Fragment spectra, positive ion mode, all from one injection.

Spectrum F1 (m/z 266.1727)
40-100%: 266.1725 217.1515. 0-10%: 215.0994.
The ion is C13H25NNaO3+. This ion alone may not settle the call. Elutes at 406 s.

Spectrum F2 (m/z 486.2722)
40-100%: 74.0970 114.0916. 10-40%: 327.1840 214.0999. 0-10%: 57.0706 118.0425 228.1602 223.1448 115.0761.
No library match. No confident formula. Low-mass fragments fit 114.0916 C6H12NO+, 74.0970 C4H12N+. Elutes at 414 s.

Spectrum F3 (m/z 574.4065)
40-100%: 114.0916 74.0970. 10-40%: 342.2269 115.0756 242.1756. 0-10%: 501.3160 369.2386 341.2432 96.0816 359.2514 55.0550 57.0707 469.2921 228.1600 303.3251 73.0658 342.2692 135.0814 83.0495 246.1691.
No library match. No confident formula. Low-mass fragments fit 115.0756 C6H11O2+, 114.0916 C6H12NO+, 74.0970 C4H12N+. Elutes at 425 s.

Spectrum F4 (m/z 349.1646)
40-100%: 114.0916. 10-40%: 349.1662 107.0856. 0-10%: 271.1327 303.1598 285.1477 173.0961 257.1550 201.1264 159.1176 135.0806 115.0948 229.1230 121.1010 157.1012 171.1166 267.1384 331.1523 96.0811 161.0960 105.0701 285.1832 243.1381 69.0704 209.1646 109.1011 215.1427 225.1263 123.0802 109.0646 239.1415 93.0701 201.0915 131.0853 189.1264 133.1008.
Likely formula C19H24O6 ([M+H]+, ion C19H25O6+). Some main peaks are unassigned, so the spectrum may be mixed. Elutes at 414 s.

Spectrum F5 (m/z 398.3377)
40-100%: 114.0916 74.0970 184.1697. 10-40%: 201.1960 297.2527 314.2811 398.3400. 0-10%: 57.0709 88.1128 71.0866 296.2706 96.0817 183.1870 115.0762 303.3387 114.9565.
Likely formula C22H43N3O3 ([M+H]+, ion C22H44N3O3+). A better scan would help confirm this. Elutes at 423 s.
Assigned peaks: 57.0709 C4H9+; 71.0866 C5H11+; 74.0970 C4H12N+; 88.1128 C5H14N+; 96.0817 C6H10N+; 114.0916 C6H12NO+; 115.0762 C6H11O2+; 183.1870 C11H23N2+; 184.1697 C11H22NO+; 201.1960 C11H25N2O+; 296.2706 C17H34N3O+; 314.2811 C17H36N3O2+ (loss of C5H8O); 398.3400 C22H44N3O3+ (precursor)

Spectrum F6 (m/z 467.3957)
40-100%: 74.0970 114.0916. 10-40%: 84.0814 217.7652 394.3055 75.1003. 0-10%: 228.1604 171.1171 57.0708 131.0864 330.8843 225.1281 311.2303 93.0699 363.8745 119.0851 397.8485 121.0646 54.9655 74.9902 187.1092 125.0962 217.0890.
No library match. Candidate ion formulas, none certain: C26H51N4O3+, score 0.35. Low-mass fragments fit 171.1171 C13H15+, 125.0962 C8H13O+, 114.0916 C6H12NO+, 93.0699 C7H9+, 84.0814 C5H10N+, 74.0970 C4H12N+. Elutes at 416 s.

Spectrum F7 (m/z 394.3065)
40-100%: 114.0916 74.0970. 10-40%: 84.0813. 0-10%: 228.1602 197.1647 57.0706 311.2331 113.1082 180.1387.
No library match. Candidate ion formulas, none certain: C22H40N3O3+, score 0.78. The first would be C22H39N3O3 as [M+H]+. Assuming C22H40N3O3+: peaks explained: 228.1602 C12H22NO3+, 197.1647 C11H21N2O+, 114.0916 C6H12NO+, 84.0813 C5H10N+, 74.0970 C4H12N+, 57.0706 C4H9+. Elutes at 416 s.

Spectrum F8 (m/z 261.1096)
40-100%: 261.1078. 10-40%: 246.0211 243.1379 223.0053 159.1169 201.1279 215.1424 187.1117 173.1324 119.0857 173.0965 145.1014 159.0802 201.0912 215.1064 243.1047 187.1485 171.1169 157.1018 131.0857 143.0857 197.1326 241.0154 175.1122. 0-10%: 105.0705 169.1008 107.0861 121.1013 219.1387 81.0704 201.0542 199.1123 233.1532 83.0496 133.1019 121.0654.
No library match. No confident formula. Low-mass fragments fit 159.1169 C12H15+, 145.1014 C11H13+, 133.1019 C10H13+, 131.0857 C10H11+, 121.1013 C9H13+, 121.0654 C8H9O+, 119.0857 C9H11+, 107.0861 C8H11+, 105.0705 C8H9+, 83.0496 C5H7O+, 81.0704 C6H9+. Elutes at 407 s.

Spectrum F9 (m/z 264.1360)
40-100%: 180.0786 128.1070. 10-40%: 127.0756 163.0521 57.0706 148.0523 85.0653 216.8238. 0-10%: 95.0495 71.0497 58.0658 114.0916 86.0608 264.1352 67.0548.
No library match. No confident formula. Low-mass fragments fit 128.1070 C7H14NO+, 127.0756 C7H11O2+, 95.0495 C6H7O+, 85.0653 C5H9O+, 71.0497 C4H7O+. Elutes at 419 s.

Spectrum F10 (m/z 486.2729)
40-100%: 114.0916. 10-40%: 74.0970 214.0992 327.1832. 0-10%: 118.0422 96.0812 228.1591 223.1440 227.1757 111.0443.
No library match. No confident formula. Low-mass fragments fit 114.0916 C6H12NO+, 96.0812 C6H10N+, 74.0970 C4H12N+. Elutes at 438 s.

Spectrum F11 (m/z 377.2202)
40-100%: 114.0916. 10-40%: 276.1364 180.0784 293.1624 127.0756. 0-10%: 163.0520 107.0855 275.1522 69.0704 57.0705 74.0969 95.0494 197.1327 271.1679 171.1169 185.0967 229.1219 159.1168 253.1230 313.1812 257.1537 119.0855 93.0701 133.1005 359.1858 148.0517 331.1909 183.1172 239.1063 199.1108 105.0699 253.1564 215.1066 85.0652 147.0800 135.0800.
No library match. No confident formula. Low-mass fragments fit 127.0756 C7H11O2+, 114.0916 C6H12NO+, 107.0855 C8H11+. Elutes at 416 s.

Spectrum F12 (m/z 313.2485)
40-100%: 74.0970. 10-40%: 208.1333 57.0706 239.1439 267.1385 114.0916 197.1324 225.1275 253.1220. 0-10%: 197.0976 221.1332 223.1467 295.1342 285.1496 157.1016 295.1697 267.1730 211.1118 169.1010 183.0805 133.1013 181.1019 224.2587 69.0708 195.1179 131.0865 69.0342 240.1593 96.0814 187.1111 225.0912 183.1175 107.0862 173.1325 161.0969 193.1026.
Best ion formula, uncertain: C17H33N2O3+. This ion alone may not settle the call. Elutes at 409 s.
Assigned peaks: 57.0706 C4H9+; 69.0342 C4H5O+; 69.0708 C5H9+; 74.0970 C4H12N+; 96.0814 C6H10N+; 107.0862 C8H11+; 114.0916 C6H12NO+; 131.0865 C10H11+; 133.1013 C10H13+; 157.1016 C12H13+; 161.0969 C11H13O+; 169.1010 C13H13+; 240.1593 C13H22NO3+ (loss of C4H11N)

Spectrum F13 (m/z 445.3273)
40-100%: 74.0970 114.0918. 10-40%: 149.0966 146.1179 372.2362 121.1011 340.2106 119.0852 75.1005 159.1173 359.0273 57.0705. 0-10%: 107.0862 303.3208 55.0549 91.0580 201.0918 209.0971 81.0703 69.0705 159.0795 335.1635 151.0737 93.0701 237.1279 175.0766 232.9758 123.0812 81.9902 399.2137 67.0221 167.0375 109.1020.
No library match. Candidate ion formulas, none certain: C23H45N2O6+, score 0.57. The first would be C23H44N2O6 as [M+H]+. Assuming C23H45N2O6+: assigned ions: 237.1279 C17H17O+, 209.0971 C15H13O+, 201.0918 C13H13O2+, 175.0766 C11H11O2+, 159.1173 C12H15+, 149.0966 C10H13O+, 146.1179 C7H16NO2+, 123.0812 C8H11O+, 121.1011 C9H13+, 119.0852 C9H11+, 114.0918 C6H12NO+, 109.1020 C8H13+, 107.0862 C8H11+, 93.0701 C7H9+, 81.0703 C6H9+, 74.0970 C4H12N+, 69.0705 C5H9+, 57.0705 C4H9+, 55.0549 C4H7+. Elutes at 405 s.

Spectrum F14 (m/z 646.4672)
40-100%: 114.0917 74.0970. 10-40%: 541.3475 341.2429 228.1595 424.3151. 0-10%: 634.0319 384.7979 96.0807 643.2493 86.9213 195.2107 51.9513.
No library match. No confident formula. Low-mass fragments fit 114.0917 C6H12NO+, 96.0807 C6H10N+, 74.0970 C4H12N+. Elutes at 436 s.

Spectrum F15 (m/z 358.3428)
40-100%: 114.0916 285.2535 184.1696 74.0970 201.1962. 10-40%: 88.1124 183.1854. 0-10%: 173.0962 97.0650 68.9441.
Best ion formula, uncertain: C20H44N3O2+. This ion alone may not settle the call. Elutes at 422 s.
Assigned peaks: 74.0970 C4H12N+; 88.1124 C5H14N+; 97.0650 C6H9O+; 114.0916 C6H12NO+; 183.1854 C11H23N2+; 184.1696 C11H22NO+; 201.1962 C11H25N2O+; 285.2535 C16H33N2O2+ (loss of C4H11N)

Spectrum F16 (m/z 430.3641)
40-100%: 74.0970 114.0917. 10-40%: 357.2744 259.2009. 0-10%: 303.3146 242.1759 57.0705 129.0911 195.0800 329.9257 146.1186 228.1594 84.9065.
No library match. Candidate ion formulas, none certain: C23H48N3O4+, score 0.63. The first would be C23H47N3O4 as [M+H]+. Assuming C23H48N3O4+: fragment formulas: 242.1759 C13H24NO3+, 228.1594 C12H22NO3+, 146.1186 C7H16NO2+, 129.0911 C7H13O2+, 114.0917 C6H12NO+, 74.0970 C4H12N+, 57.0705 C4H9+. Elutes at 419 s.

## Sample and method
Source given for the study: environmental samples
Mass spectrometer: Q Exactive HF
Preparation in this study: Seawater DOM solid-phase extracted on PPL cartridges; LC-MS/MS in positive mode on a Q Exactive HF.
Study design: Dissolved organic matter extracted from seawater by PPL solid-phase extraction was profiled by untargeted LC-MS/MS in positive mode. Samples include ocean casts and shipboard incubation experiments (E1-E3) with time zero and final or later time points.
This injection: setting: incubation experiment E1; extract: PPL solid-phase extraction; method: LC-MS/MS positive mode, Q Exactive HF; material: seawater dissolved organic matter
Project: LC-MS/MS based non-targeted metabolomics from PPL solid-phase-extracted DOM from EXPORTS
Tags: DOM, LC-MS/MS
